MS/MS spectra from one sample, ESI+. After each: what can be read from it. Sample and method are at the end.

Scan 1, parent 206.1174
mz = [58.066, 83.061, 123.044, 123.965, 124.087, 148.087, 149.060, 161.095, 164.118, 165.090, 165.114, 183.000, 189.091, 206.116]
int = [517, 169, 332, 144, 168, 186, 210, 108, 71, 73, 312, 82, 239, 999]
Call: The ion is C12H16NO2+. RT 830 s.

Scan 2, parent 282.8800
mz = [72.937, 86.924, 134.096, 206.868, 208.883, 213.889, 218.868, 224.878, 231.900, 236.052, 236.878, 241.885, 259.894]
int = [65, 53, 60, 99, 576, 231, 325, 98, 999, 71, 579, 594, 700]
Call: Likely inorganic or metal-containing ion. RT 846 s.

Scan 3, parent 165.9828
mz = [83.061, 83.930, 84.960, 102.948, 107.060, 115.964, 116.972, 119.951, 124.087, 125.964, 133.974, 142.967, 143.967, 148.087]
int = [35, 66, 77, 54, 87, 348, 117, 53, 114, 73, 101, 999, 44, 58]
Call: Likely inorganic or metal-containing ion. RT 852 s.

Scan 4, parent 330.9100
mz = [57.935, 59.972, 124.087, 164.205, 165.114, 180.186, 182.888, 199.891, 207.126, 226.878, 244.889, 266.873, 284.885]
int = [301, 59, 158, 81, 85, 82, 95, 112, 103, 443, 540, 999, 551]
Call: Likely inorganic or metal-containing ion. RT 843 s.

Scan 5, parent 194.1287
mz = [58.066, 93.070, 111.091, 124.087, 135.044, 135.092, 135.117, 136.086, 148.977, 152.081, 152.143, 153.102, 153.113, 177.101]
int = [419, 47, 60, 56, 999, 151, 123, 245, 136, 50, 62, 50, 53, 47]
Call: Best ion formula, uncertain: C10H16N3O+. RT 832 s.

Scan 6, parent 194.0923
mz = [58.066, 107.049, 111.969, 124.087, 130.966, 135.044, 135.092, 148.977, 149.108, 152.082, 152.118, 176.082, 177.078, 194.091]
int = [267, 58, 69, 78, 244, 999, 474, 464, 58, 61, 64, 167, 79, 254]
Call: Best ion formula, uncertain: C9H12N3O2+. RT 828 s.
Annotated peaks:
- m/z 58.066 C3H8N+
- m/z 107.049 C7H7O+ (loss of C2H5N3O)
- m/z 124.087 C6H10N3+ (loss of C3H2O2)
- m/z 135.044 C8H7O2+ (loss of CH5N3)
- m/z 135.092 C8H11N2+ (loss of CHNO2)
- m/z 152.082 C7H10N3O+ (loss of C2H2O)
- m/z 176.082 C9H10N3O+ (loss of H2O)
- m/z 194.091 precursor

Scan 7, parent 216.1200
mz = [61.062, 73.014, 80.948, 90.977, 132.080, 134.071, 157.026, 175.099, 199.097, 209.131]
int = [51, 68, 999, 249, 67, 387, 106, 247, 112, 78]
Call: Not annotated. RT 352 s.

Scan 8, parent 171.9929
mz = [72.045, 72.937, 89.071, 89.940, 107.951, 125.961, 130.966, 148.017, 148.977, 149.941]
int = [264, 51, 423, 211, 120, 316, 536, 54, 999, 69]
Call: Likely inorganic or metal-containing ion. RT 568 s.

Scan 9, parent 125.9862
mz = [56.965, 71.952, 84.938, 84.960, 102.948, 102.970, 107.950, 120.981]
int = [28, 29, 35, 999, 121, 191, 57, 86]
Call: Likely inorganic or metal-containing ion. RT 468 s.

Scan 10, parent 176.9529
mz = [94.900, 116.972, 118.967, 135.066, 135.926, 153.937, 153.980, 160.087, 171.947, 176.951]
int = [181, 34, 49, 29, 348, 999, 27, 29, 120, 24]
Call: Likely inorganic or metal-containing ion. RT 357 s.

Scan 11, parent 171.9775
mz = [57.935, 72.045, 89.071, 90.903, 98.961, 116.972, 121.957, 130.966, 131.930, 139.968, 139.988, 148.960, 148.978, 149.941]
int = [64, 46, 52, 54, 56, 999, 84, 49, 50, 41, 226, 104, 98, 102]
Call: Likely inorganic or metal-containing ion. RT 362 s.

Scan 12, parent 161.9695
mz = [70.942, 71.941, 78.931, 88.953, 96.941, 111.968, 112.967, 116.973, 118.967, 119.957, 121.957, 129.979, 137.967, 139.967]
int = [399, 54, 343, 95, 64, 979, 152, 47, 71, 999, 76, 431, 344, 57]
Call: Likely inorganic or metal-containing ion. RT 842 s.

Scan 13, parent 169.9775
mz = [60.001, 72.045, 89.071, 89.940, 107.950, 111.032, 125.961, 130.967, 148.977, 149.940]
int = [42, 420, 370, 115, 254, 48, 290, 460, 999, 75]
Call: Likely inorganic or metal-containing ion. RT 949 s.

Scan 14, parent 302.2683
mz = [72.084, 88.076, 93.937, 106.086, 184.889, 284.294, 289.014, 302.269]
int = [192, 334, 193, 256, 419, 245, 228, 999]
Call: The ion is C17H36NO3+. This scan alone may not settle the call. RT 357 s.

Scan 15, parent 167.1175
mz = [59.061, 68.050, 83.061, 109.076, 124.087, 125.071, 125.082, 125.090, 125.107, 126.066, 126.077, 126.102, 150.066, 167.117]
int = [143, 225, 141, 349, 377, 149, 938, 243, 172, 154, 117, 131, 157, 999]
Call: Best ion formula, uncertain: C9H15N2O+. The call may need more than this one scan. RT 350 s.

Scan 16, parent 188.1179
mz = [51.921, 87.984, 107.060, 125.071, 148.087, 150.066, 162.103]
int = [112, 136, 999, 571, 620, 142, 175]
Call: C11H14N3+; most likely C11H13N3 as [M+H]+. No structure assigned. RT 345 s.
Structure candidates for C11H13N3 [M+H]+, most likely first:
- 7-methyl-2-(2-methylcyclopropyl)-1H-imidazo[4,5-b]pyridine, Cc1ccnc2nc(C3CC3C)[nH]c12: 11%
- none of these: 89%
Annotated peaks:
- m/z 107.060 C6H7N2+ (loss of C5H7N)
- m/z 148.087 C8H10N3+ (loss of C3H4)
- m/z 162.103 C9H12N3+ (loss of C2H2)

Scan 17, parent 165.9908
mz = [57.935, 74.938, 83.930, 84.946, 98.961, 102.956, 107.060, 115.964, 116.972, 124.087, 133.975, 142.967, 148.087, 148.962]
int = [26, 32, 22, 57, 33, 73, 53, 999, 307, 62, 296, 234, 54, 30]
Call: Likely inorganic or metal-containing ion. RT 362 s.

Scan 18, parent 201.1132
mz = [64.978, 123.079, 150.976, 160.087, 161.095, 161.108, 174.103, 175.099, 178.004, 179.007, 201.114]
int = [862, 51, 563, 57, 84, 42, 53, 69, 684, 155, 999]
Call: Best ion formula, uncertain: C11H13N4+. The call may need more than this one scan. Much of the strong signal is not assigned to this ion. RT 830 s.

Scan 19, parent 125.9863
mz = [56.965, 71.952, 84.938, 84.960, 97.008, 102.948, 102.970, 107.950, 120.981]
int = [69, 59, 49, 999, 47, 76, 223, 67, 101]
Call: Likely inorganic or metal-containing ion. RT 948 s.

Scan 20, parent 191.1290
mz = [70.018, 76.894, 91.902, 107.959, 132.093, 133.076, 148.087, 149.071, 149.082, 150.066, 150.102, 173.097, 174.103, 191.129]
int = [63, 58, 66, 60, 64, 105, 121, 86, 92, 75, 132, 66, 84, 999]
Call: Best ion formula, uncertain: C10H15N4+. RT 355 s.

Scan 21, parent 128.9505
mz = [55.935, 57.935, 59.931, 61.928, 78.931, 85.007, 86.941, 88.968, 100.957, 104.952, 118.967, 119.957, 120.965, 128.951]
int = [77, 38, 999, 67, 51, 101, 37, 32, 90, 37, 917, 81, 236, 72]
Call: Likely inorganic or metal-containing ion. RT 360 s.

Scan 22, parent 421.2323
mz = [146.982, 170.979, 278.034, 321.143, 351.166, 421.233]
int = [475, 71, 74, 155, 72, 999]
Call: [M+Na]+ of C18H39O7P; best candidate, uncertain: Tri(butoxyethyl)phosphate, CCCCOCCOP(=O)(OCCOCCCC)OCCOCCCC. Likely class: Organic phosphoric acids and derivatives. RT 155 s.
Structure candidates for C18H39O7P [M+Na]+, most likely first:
- Tri(butoxyethyl)phosphate, CCCCOCCOP(=O)(OCCOCCCC)OCCOCCCC: 63%
- 2-[2-(2-dodecoxyethoxy)ethoxy]ethyl dihydrogen phosphate, CCCCCCCCCCCCOCCOCCOCCOP(=O)(O)O: 6%
- none of these: 31%
Annotated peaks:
- m/z 146.982 C2H5NaO4P+
- m/z 321.143 C12H27NaO6P+
- m/z 421.233 precursor

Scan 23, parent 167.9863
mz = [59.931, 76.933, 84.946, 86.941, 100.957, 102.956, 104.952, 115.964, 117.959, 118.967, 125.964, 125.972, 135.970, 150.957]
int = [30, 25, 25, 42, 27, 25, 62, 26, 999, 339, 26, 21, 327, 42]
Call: Likely inorganic or metal-containing ion. RT 362 s.

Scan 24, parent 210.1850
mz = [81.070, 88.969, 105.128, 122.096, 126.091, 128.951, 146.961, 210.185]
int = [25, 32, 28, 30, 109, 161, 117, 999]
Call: Likely inorganic or metal-containing ion. RT 617 s.

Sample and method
MS platform: Q Exactive
Run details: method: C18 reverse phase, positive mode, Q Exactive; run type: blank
Project: ONR Primary - Stool
Keywords: GNPS, stool, sleep, metabolomics
